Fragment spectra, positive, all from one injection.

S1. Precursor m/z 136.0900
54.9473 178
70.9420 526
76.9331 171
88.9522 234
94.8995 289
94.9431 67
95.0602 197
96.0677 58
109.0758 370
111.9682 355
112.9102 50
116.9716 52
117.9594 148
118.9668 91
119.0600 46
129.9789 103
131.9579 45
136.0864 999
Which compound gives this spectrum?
No confident formula. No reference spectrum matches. Retention 11.8 min.

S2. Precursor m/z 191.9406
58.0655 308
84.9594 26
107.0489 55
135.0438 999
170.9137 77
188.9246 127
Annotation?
No confident formula. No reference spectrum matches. Retention 0.6 min.

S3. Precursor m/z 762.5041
60.0811 26
86.0964 106 C5H12N+
120.9659 55
124.9996 45
164.0082 49 C2H8NNaO4P+
184.0730 999
185.0767 150
186.0776 35
Which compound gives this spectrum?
Best ion formula, uncertain: C41H74NNaO8P+. Class: Glycerophospholipids. (p = 0.78). Retention 8.9 min.

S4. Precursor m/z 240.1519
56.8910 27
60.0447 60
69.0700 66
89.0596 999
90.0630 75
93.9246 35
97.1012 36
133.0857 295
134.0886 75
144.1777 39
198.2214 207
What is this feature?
Likely pentaethylene glycol, OCCOCCOCCOCCOCCO (C10H22O6, [M+H]+). Class: Organooxygen compounds. What was isolated is the M+1 isotope of that ion. (p = 0.84). Retention 11.7 min.

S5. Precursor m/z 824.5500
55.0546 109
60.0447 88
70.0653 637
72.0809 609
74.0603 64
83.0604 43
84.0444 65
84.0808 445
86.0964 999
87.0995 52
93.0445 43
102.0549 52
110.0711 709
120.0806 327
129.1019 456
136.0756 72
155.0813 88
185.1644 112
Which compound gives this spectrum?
Low-mass fragments fit 155.0813 C7H11N2O2+, 136.0756 C8H10NO+, 129.1019 C6H13N2O+, 120.0806 C8H10N+, 110.0711 C5H8N3+, 102.0549 C4H8NO2+, 86.0964 C5H12N+, 84.0808 C5H10N+, 84.0444 C4H6NO+, 74.0603 C3H8NO+, 72.0809 C4H10N+, 70.0653 C4H8N+, 60.0447 C2H6NO+, 55.0546 C4H7+. No confident formula. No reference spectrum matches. Retention 4.5 min.

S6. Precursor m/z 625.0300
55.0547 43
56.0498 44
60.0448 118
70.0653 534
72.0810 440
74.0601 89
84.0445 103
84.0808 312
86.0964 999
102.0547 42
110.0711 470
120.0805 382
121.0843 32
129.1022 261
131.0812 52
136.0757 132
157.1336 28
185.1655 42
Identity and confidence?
Low-mass fragments fit 136.0757 C8H10NO+, 131.0812 C5H11N2O2+, 129.1022 C6H13N2O+, 120.0805 C8H10N+, 110.0711 C5H8N3+, 86.0964 C5H12N+, 84.0808 C5H10N+, 84.0445 C4H6NO+, 74.0601 C3H8NO+, 72.0810 C4H10N+, 70.0653 C4H8N+, 60.0448 C2H6NO+. No confident formula. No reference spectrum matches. Retention 4.5 min.

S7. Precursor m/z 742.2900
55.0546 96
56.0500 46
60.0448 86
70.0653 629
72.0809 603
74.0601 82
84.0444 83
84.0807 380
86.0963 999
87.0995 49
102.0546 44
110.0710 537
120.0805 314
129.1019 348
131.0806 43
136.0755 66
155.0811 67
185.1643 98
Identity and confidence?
Low-mass fragments fit 155.0811 C7H11N2O2+, 136.0755 C8H10NO+, 129.1019 C6H13N2O+, 120.0805 C8H10N+, 110.0710 C5H8N3+, 86.0963 C5H12N+, 84.0807 C5H10N+, 84.0444 C4H6NO+, 74.0601 C3H8NO+, 72.0809 C4H10N+, 70.0653 C4H8N+, 60.0448 C2H6NO+, 55.0546 C4H7+. No confident formula. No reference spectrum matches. Retention 4.5 min.

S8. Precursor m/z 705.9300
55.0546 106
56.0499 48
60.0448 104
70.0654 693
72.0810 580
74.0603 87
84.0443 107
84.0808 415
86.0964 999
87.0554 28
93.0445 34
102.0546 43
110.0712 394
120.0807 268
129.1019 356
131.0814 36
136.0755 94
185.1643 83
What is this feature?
Low-mass fragments fit 136.0755 C8H10NO+, 129.1019 C6H13N2O+, 120.0807 C8H10N+, 110.0712 C5H8N3+, 86.0964 C5H12N+, 84.0808 C5H10N+, 84.0443 C4H6NO+, 74.0603 C3H8NO+, 72.0810 C4H10N+, 70.0654 C4H8N+, 60.0448 C2H6NO+, 55.0546 C4H7+. No confident formula. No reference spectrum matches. Retention 4.6 min.

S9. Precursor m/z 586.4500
54.9103 48
67.0621 57
87.0438 61 C4H7O2+
89.0596 999 C4H9O2+
103.9588 72
133.0857 507 C6H13O3+
177.1118 255 C8H17O4+
191.1929 67
415.2546 88 C18H39O10+
Best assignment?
[M+NH4]+ of C29H60O10; a weak lead is CCCCCCCCCCCOCCOCCOCCOCCOCCOCCOCCOCCOCCO or something close to it. Class: Organooxygen compounds. (p = 0.67). Retention 6.6 min.
Ranked candidates for C29H60O10 [M+NH4]+: CCCCCCCCCCCOCCOCCOCCOCCOCCOCCOCCOCCOCCO (0.67) | none of these (0.33)

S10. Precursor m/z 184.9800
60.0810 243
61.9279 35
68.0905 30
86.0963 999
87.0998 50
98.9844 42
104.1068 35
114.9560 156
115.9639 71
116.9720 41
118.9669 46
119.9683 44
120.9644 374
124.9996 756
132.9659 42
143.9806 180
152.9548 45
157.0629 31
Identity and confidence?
Reads as inorganic or metal-containing ion. (p = 0.80). Retention 9.0 min.

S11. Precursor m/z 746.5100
55.0547 286 C4H7+
57.0703 163 C4H9+
67.0545 415 C5H7+
69.0701 522 C5H9+
79.0542 309 C6H7+
81.0699 682 C6H9+
83.0854 531 C6H11+
93.0696 273 C7H9+
95.0854 734 C7H11+
97.1011 375 C7H13+
107.0853 140 C8H11+
109.1009 356 C8H13+
120.9659 999
121.1010 164 C9H13+
135.1169 133 C10H15+
164.0083 741 C2H8NNaO4P+
604.5374 410
605.5416 165
Identity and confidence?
Best ion formula, uncertain: C41H74NNaO7P+. Class: Glycerophospholipids. (p = 0.86). Retention 11.7 min.

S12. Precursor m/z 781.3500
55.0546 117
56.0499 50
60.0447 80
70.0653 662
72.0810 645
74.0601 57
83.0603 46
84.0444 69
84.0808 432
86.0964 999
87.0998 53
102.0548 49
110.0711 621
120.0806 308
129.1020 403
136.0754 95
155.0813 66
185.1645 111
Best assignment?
Low-mass fragments fit 155.0813 C7H11N2O2+, 136.0754 C8H10NO+, 129.1020 C6H13N2O+, 120.0806 C8H10N+, 110.0711 C5H8N3+, 86.0964 C5H12N+, 84.0808 C5H10N+, 84.0444 C4H6NO+, 74.0601 C3H8NO+, 72.0810 C4H10N+, 70.0653 C4H8N+, 60.0447 C2H6NO+, 56.0499 C3H6N+, 55.0546 C4H7+. No confident formula. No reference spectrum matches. Retention 4.5 min.

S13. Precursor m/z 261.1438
81.0335 62 C5H5O+
84.0805 107 C5H10N+
85.0284 999 C4H5O2+
86.0963 252 C5H12N+
98.9840 99
133.1016 66 C10H13+
145.0496 152 C6H9O4+
148.0613 76
174.1820 86
247.1277 81 C10H19N2O5+ loss of CH2
261.1447 326 C11H21N2O5+ precursor
Which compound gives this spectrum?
Likely formula C11H20N2O5 ([M+H]+, ion C11H21N2O5+). Class: Carboxylic acids and derivatives. (p = 0.79). Retention 0.4 min.

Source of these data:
Acquired on: Q Exactive
Run type: blank
Dataset: ABX 3D Mouse Plates 22-28
